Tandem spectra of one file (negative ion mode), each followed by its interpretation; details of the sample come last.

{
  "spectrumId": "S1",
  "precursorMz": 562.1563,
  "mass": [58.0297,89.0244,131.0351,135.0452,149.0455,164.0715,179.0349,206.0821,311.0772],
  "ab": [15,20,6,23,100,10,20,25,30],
  "ann": ["C2H4NO-","C3H5O3-","C5H7O4-","C8H7O2-","C5H9O5-","C9H10NO2-","C9H7O4-","C11H12NO3-","C14H15O8-"]
}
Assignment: Best ion formula, uncertain: C26H28NO13-. (p = 0.62). CE 27.5.

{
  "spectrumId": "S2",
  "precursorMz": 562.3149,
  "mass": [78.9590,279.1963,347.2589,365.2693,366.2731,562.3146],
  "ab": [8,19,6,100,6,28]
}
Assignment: C27H49NO9P-; most likely C27H50NO9P as [M-H]-. No structure assigned. CE 27.5.

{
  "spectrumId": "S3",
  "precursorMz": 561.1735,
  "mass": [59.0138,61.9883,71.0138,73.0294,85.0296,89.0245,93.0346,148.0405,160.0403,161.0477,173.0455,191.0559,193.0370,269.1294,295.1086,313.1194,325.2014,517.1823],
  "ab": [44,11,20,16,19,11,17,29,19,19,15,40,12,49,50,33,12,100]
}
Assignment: Small ions: 93.0346 C6H5O-, 89.0245 C3H5O3-, 85.0296 C4H5O2-, 73.0294 C3H5O2-, 71.0138 C3H3O2-, 59.0138 C2H3O2-. Often a marker: 93.0346 (phenolate); isomers are possible. Formula: undetermined. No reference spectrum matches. CE 27.5.

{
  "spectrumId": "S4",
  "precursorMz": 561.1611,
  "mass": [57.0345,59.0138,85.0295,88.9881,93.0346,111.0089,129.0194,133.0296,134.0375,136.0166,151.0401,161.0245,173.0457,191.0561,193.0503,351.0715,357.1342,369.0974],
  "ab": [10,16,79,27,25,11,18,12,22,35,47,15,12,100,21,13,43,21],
  "ann": ["C3H5O-","C2H3O2-","C4H5O2-","C2HO4-","C6H5O-","C5H3O3-","C5H5O4-","C8H5O2-","C8H6O2-•","C7H4O3-•","C8H7O3-","C9H5O3-","C7H9O5-","C7H11O6-","C10H9O4-","","C20H21O6-",""]
}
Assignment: Best ion formula, uncertain: C27H29O13-. (p = 0.83). CE 27.5.

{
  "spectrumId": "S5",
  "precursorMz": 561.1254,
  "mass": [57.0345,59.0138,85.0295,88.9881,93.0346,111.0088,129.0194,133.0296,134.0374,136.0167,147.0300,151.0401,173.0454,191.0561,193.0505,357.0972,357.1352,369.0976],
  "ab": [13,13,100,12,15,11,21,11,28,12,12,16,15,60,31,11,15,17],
  "ann": ["C3H5O-","C2H3O2-","C4H5O2-","C2HO4-","C6H5O-","C5H3O3-","C5H5O4-","C8H5O2-","C8H6O2-•","C7H4O3-•","C5H7O5-","C8H7O3-","C7H9O5-","C7H11O6-","C10H9O4-","","C20H21O6-",""]
}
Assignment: Tentatively COc1cc(C=CC(=O)OC(C(=O)O)C(O)C(OC(=O)C=Cc2ccc(O)c(OC)c2)C(O)C(=O)O)ccc1O or a related isomer (C26H26O14, [M-H]-). (p = 0.51). CE 27.5.

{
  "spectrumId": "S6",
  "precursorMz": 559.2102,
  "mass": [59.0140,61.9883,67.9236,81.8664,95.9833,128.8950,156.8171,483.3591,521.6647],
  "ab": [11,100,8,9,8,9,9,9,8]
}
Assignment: Small ions: 59.0140 C2H3O2-. Candidate ion formulas, none certain: C31H31N2O8- (39% of fragment height). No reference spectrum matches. CE 27.5.

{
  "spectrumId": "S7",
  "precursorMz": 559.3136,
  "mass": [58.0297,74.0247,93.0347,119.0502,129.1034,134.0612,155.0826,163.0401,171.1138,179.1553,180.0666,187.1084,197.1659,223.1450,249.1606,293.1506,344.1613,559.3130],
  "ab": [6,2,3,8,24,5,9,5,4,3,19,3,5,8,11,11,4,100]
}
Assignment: Small ions: 155.0826 C7H11N2O2-, 129.1034 C6H13N2O-, 93.0347 C6H5O-, 74.0247 C2H4NO2-, 58.0297 C2H4NO-. Candidate ion formulas, none certain: C29H43N4O7- (97% of fragment height). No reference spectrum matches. CE 27.5.

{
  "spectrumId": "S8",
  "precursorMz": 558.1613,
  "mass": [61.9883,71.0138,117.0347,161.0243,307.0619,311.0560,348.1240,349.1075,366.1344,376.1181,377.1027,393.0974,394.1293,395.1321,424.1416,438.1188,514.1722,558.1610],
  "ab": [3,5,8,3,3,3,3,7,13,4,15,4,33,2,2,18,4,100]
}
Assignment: Precursor loses CO2 to 514.1722. Small ions: 71.0138 C3H3O2-. Formula: undetermined. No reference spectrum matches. CE 27.5.

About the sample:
Source given for the study: Zanthoxylum armatum
MS platform: Q Exactive
Project: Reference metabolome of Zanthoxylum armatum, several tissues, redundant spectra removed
